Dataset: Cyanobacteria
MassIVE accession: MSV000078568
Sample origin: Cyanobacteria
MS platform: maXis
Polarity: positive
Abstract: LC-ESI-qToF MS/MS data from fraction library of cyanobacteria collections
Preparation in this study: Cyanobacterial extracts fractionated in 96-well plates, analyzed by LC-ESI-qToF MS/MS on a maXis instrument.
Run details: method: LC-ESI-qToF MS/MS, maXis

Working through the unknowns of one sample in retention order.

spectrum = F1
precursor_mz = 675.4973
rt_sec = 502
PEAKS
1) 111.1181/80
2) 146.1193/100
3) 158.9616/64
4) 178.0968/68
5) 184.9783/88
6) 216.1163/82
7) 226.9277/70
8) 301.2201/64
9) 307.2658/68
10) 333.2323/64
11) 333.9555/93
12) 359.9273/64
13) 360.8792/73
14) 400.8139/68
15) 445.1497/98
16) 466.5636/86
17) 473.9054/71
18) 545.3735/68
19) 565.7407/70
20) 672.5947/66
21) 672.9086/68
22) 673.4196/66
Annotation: Tentative composition C37H72O8P+.

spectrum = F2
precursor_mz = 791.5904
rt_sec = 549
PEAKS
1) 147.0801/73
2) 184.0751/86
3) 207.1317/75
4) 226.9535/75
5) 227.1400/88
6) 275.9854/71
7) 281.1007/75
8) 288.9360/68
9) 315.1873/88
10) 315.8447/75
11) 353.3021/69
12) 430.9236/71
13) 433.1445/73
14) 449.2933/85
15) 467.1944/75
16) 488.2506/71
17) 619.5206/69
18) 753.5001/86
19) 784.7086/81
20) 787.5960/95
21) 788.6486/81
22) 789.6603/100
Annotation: Tentative composition C42H84N2O9P+.

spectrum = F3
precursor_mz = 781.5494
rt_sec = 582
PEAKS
1) 185.0474/8
2) 226.9504/7
3) 301.0901/15
4) 315.1046/9
5) 357.1520/29
6) 362.9411/11
7) 429.1707/13
8) 431.3124/9
9) 457.2050/9 C21H34N2O7P+
10) 495.2916/34
11) 496.3028/19 C23H47NO8P+
12) 511.2513/15
13) 511.2948/9 C26H44N2O6P+
14) 525.2611/11 C27H42O8P+
15) 567.3134/100
16) 568.3182/31
17) 569.3223/7
18) 581.3293/8
19) 609.3600/10
20) 610.3610/10
21) 639.3781/7 C33H56N2O8P+
22) 763.4882/13
Annotation: Tentatively the lipid PE 38:6 (C43H74NO8P, [M+NH4]+).

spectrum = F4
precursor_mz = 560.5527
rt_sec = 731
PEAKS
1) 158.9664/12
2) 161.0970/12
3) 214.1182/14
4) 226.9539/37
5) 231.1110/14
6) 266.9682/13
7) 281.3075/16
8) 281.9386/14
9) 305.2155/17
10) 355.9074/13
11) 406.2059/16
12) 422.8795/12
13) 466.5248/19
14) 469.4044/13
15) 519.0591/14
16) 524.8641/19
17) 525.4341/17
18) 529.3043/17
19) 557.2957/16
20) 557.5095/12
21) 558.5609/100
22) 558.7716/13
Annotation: Tentative composition C36H75KN+. Another ion of the same compound would help confirm this.
